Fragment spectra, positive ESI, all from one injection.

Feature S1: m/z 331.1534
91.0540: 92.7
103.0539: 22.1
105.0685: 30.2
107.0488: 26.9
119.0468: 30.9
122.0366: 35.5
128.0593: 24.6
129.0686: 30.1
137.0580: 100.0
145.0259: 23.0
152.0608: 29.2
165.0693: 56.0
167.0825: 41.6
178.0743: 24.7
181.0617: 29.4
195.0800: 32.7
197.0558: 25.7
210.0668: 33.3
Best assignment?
Ion C19H23O5+, likely [M+H]+ of C19H22O5; structure open. Estimated probability 0.79. It comes off at 6.5 min.
Fragment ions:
  195.0800: C14H11O+
  165.0693: C13H9+
  137.0580: C8H9O2+
  107.0488: C7H7O+
  105.0685: C8H9+
  103.0539: C8H7+
  91.0540: C7H7+

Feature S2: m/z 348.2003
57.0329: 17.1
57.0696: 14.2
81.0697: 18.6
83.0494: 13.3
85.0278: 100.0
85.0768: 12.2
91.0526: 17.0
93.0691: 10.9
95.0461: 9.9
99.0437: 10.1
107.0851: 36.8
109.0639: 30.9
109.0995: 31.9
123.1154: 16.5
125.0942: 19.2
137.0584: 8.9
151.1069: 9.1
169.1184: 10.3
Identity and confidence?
Best ion formula, uncertain: C16H30NO7+. Estimated probability 0.54. It comes off at 6.1 min.
Structure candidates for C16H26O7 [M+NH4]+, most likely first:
  Iridodial glucoside, CC1=COC(OC2OC(CO)C(O)C(O)C2O)C2C(C)CCC12 (0.15)
  Schizonepetoside A, CC(=COC1OC(CO)C(O)C(O)C1O)C1CCC(C)CC1=O (0.08)
  CC12CCC(C1)C(C)(COC1OC(CO)C(O)C(O)C1O)C2=O (0.05)
  other (0.72)
Fragment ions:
  137.0584: C8H9O2+
  125.0942: C8H13O+
  123.1154: C9H15+
  109.0995: C8H13+
  109.0639: C7H9O+
  107.0851: C8H11+
  99.0437: C5H7O2+
  93.0691: C7H9+
  91.0526: C7H7+
  85.0278: C4H5O2+
  83.0494: C5H7O+
  81.0697: C6H9+
  57.0696: C4H9+
  57.0329: C3H5O+

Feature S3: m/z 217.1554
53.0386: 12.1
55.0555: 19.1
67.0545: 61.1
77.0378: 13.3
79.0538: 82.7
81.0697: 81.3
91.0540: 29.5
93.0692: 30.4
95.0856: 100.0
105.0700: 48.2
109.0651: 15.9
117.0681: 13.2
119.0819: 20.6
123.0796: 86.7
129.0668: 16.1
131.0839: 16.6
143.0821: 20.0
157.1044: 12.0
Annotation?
Candidate ion formulas, none certain: C10H21N2O3+, score 0.22; C13H22NaO+, score 0.11. By mass alone: 95.0856 C7H11+, 81.0697 C6H9+, 79.0538 C6H7+, 67.0545 C5H7+, 55.0555 C4H7+, 53.0386 C4H5+. It comes off at 7.5 min.

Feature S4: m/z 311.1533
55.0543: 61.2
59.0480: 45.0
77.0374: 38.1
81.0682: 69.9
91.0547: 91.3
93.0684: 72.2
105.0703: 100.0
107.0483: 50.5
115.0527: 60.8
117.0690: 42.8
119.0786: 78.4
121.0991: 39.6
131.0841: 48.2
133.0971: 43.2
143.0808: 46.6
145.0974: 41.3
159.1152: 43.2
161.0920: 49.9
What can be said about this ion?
By mass alone: 105.0703 C8H9+, 91.0547 C7H7+, 59.0480 C3H7O+, 55.0543 C4H7+. It comes off at 7.7 min.

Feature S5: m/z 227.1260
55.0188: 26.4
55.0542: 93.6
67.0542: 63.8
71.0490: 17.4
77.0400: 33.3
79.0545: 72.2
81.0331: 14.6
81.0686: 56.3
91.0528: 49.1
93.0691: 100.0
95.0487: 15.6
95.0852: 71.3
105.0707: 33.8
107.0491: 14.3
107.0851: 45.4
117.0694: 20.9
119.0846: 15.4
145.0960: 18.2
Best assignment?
Ion C12H19O4+, likely [M+H]+ of C12H18O4; structure open. Estimated probability 0.90. It comes off at 6.8 min.
Fragment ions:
  119.0846: C9H11+
  117.0694: C9H9+
  107.0851: C8H11+
  107.0491: C7H7O+
  105.0707: C8H9+
  95.0852: C7H11+
  95.0487: C6H7O+
  93.0691: C7H9+
  91.0528: C7H7+
  81.0686: C6H9+
  81.0331: C5H5O+
  79.0545: C6H7+
  71.0490: C4H7O+
  67.0542: C5H7+
  55.0542: C4H7+
  55.0188: C3H3O+

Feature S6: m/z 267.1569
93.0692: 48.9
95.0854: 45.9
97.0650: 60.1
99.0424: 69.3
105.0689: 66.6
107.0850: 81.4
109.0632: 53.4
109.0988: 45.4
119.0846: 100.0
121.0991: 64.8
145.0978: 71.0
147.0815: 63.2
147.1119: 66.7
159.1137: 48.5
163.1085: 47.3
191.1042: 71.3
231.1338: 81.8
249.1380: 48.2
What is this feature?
Ion formula C15H23O4+; adduct and structure open. Some main peaks are unassigned, so the spectrum may be mixed. It comes off at 6.9 min.

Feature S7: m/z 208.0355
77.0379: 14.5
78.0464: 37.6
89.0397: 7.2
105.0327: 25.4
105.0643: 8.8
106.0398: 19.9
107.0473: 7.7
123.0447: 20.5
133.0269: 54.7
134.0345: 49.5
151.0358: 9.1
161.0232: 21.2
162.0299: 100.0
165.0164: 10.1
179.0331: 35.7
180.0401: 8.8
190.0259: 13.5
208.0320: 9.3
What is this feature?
Candidate ion formulas, none certain: C6H11NO5P+, score 0.61; C8H6N3O4+, score 0.20. If right, neutral C6H10NO5P, [M+H]+. If C6H11NO5P+: fragment formulas: 190.0259 C6H9NO4P+, 180.0401 C5H11NO4P+, 162.0299 C5H9NO3P+, 77.0379 C6H5+. Precursor loses H2O to 190.0259, CH2O2 to 162.0299, C2H2O3 to 134.0345. It comes off at 6.1 min.

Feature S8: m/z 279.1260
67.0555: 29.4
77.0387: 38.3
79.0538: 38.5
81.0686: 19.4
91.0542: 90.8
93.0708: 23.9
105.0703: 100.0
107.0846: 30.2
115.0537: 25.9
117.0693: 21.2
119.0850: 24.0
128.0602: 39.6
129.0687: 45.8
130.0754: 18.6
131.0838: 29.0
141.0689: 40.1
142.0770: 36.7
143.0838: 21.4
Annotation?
Candidate ion formulas, none certain: C12H23O5S+, score 0.34. By mass alone: 119.0850 C9H11+, 117.0693 C9H9+, 115.0537 C9H7+, 105.0703 C8H9+, 93.0708 C7H9+, 91.0542 C7H7+, 79.0538 C6H7+, 77.0387 C6H5+. It comes off at 8.6 min.

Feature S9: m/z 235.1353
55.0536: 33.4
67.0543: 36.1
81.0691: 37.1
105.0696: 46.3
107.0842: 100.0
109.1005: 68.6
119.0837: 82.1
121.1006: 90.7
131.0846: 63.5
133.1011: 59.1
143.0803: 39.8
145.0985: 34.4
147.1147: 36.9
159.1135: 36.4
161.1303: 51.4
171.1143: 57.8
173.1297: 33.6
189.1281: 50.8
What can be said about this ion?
Candidate ion formulas, none certain: C11H23O3S+, score 0.54. If right, neutral C11H22O3S, [M+H]+. If C11H23O3S+: peaks explained: 189.1281 C10H21OS+, 147.1147 C11H15+, 119.0837 C9H11+, 109.1005 C8H13+, 107.0842 C8H11+, 105.0696 C8H9+, 81.0691 C6H9+, 67.0543 C5H7+, 55.0536 C4H7+. It comes off at 8.4 min.

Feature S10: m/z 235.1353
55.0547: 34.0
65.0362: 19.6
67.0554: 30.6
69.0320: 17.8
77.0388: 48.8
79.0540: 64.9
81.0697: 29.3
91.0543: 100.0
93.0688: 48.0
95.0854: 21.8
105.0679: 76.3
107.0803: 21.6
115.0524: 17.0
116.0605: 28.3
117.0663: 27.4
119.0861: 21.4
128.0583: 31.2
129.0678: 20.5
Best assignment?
Candidate ion formulas, none certain: C11H23O3S+, score 0.75. If right, neutral C11H22O3S, [M+H]+. If C11H23O3S+: peaks explained: 119.0861 C9H11+, 105.0679 C8H9+, 95.0854 C7H11+, 93.0688 C7H9+, 91.0543 C7H7+, 81.0697 C6H9+, 79.0540 C6H7+, 77.0388 C6H5+, 69.0320 C4H5O+, 67.0554 C5H7+, 55.0547 C4H7+. It comes off at 7.4 min.

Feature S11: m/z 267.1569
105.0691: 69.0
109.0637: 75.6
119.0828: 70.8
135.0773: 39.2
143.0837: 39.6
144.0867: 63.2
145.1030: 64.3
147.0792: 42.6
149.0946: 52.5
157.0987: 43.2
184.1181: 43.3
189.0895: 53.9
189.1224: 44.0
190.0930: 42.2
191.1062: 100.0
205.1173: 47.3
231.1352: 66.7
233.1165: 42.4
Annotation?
Ion C15H23O4+, likely [M+H]+ of C15H22O4; structure open. Some main peaks are unassigned, so the spectrum may be mixed. It comes off at 6.5 min.

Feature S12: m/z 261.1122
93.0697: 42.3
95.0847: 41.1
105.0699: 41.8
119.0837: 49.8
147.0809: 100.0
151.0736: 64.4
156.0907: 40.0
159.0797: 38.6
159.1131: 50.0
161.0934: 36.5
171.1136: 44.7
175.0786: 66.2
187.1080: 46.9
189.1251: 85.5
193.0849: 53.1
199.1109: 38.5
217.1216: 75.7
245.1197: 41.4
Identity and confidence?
Ion C15H17O4+, likely [M+H]+ of C15H16O4; structure open. Estimated probability 0.70. It comes off at 8.6 min.
Fragment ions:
  217.1216: C14H17O2+ (loss of CO2)
  199.1109: C14H15O+ (loss of CH2O3)
  193.0849: C11H13O3+ (loss of C4H4O)
  189.1251: C13H17O+ (loss of C2O3)
  159.0797: C11H11O+
  151.0736: C9H11O2+
  147.0809: C10H11O+
  119.0837: C9H11+
  105.0699: C8H9+
  95.0847: C7H11+
  93.0697: C7H9+

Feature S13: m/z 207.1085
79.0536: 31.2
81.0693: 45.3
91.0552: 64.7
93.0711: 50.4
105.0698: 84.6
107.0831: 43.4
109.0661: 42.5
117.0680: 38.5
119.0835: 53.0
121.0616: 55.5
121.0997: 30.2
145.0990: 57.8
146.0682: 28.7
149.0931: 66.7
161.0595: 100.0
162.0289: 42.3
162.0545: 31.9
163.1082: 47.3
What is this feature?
No confident match or formula. It comes off at 7.0 min.

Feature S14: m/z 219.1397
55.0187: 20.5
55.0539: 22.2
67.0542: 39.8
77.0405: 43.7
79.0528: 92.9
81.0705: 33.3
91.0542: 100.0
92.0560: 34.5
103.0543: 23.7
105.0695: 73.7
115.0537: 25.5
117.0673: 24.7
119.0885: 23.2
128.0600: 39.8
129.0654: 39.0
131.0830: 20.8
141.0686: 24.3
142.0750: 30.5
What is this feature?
Candidate ion formulas, none certain: C11H23O2S+, score 0.31. By mass alone: 105.0695 C8H9+, 103.0543 C8H7+, 91.0542 C7H7+, 81.0705 C6H9+, 67.0542 C5H7+, 55.0539 C4H7+, 55.0187 C3H3O+. It comes off at 8.3 min.

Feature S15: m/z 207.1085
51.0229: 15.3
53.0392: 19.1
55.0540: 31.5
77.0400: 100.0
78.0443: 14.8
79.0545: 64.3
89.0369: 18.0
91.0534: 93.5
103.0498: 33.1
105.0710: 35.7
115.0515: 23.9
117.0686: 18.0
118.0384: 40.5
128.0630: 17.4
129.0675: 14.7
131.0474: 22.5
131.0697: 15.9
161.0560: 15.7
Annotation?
By mass alone: 55.0540 C4H7+, 51.0229 C4H3+. It comes off at 6.6 min.

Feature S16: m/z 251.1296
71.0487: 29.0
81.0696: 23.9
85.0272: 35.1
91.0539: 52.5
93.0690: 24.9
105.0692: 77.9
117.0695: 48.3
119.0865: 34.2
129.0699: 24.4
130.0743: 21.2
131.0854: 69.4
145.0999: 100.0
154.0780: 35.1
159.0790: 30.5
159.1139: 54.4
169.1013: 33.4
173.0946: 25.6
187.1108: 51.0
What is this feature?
Precursor loses C5H8O4 to 119.0865. By mass alone: 117.0695 C9H9+, 91.0539 C7H7+, 81.0696 C6H9+. It comes off at 5.0 min.

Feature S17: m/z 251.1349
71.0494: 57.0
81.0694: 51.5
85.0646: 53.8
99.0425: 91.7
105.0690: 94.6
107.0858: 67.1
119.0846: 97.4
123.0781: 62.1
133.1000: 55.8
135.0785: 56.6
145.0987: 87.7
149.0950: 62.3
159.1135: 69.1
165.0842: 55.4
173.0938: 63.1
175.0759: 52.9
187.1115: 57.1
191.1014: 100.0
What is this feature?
By mass alone: 107.0858 C8H11+. It comes off at 5.6 min.

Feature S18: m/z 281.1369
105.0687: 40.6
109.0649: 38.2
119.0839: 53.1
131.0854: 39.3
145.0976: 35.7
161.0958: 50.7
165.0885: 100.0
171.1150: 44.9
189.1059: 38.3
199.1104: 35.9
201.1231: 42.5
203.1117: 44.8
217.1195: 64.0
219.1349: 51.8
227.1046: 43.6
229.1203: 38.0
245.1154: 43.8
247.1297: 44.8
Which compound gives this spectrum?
Ion C15H21O5+, likely [M+H]+ of C15H20O5; structure open. Estimated probability 0.82. It comes off at 5.2 min.
Fragment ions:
  245.1154: C15H17O3+ (loss of 2 H2O)
  227.1046: C15H15O2+ (loss of 3 H2O)
  219.1349: C14H19O2+ (loss of CH2O3)
  217.1195: C14H17O2+ (loss of CH2O2 + H2O)
  199.1104: C14H15O+ (loss of CH6O4)
  171.1150: C13H15+
  161.0958: C11H13O+
  119.0839: C9H11+
  109.0649: C7H9O+
  105.0687: C8H9+

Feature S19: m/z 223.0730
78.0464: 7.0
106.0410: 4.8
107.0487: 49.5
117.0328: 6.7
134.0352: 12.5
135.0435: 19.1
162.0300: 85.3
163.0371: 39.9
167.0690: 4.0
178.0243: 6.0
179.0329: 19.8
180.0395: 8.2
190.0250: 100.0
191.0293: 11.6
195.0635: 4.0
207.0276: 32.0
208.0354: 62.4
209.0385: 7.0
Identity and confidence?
Probably not a sample metabolite as such: calcium adduct ion, CaC6H17NO5+. Estimated probability 0.53. It comes off at 5.7 min.

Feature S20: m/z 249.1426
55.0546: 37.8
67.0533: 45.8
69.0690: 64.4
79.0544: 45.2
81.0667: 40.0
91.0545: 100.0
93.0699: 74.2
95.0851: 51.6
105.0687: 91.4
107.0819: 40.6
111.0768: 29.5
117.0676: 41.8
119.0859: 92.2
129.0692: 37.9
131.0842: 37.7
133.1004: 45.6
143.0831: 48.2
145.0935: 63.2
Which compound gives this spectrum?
Candidate ion formulas, none certain: C10H21N2O5+, score 0.11. By mass alone: 119.0859 C9H11+, 95.0851 C7H11+, 93.0699 C7H9+, 91.0545 C7H7+, 79.0544 C6H7+, 69.0690 C5H9+, 55.0546 C4H7+. It comes off at 7.0 min.

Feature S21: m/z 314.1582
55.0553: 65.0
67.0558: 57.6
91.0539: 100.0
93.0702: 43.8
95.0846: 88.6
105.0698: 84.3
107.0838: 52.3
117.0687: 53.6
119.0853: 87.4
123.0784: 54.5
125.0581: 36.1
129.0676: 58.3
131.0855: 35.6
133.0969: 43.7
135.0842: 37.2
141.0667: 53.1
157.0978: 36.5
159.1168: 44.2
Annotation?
Best ion formula, uncertain: C15H24NO6+. Estimated probability 0.80. It comes off at 6.2 min.
Fragment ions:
  159.1168: C12H15+
  125.0581: C7H9O2+
  123.0784: C8H11O+
  119.0853: C9H11+
  117.0687: C9H9+
  107.0838: C8H11+
  105.0698: C8H9+
  95.0846: C7H11+
  93.0702: C7H9+
  91.0539: C7H7+
  55.0553: C4H7+

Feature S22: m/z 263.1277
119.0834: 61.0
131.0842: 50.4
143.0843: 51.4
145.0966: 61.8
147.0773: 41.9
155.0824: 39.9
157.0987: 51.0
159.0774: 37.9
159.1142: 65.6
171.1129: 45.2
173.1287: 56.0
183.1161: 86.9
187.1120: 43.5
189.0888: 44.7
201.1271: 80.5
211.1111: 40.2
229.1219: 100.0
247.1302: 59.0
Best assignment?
Ion formula C15H19O4+; adduct and structure open. It comes off at 7.8 min.

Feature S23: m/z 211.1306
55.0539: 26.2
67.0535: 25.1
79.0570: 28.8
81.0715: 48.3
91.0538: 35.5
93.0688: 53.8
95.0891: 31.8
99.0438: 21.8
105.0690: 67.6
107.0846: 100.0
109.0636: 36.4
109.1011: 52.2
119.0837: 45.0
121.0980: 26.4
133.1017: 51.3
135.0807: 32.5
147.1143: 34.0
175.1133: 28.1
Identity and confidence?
Ion C12H19O3+, likely [M+H]+ of C12H18O3; structure open. Estimated probability 0.71. It comes off at 6.2 min.
Fragment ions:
  135.0807: C9H11O+ (loss of C3H8O2)
  119.0837: C9H11+ (loss of C3H8O3)
  109.1011: C8H13+
  109.0636: C7H9O+
  107.0846: C8H11+
  105.0690: C8H9+
  99.0438: C5H7O2+
  93.0688: C7H9+
  91.0538: C7H7+
  67.0535: C5H7+
  55.0539: C4H7+

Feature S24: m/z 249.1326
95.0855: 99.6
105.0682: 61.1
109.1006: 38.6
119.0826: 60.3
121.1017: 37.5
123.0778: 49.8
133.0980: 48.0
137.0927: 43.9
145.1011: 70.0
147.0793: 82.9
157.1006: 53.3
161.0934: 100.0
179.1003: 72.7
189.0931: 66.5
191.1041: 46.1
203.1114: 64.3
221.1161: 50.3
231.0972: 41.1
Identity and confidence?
Candidate ion formulas, none certain: C12H17N4O2+, score 0.15. By mass alone: 157.1006 C12H13+, 95.0855 C7H11+. It comes off at 6.5 min.

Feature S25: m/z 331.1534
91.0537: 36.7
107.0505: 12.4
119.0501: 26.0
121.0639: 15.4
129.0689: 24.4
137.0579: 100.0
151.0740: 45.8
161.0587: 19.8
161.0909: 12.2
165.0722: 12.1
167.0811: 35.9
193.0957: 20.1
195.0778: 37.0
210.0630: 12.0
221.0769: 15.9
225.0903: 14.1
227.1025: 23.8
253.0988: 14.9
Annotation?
Ion C19H23O5+, likely [M+H]+ of C19H22O5; structure open. Estimated probability 0.85. It comes off at 7.2 min.
Fragment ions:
  225.0903: C15H13O2+
  195.0778: C14H11O+
  161.0587: C10H9O2+
  151.0740: C9H11O2+
  137.0579: C8H9O2+
  121.0639: C8H9O+
  119.0501: C8H7O+
  91.0537: C7H7+

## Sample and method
Organism or sample type: Sarcandra hainanensis
Mass spectrometer: 6520B Q-TOF LC/MS
Study design: UPLC-MS/MS profiling of a Sarcandra hainanensis plant extract to discover lindenane sesquiterpenoids. Runs differ only by the precursor m/z range acquired; there is no comparison between experimental groups.
Material: plant extract
Title: UPLC-MS/MS data of Sarcandra hainanensis extract
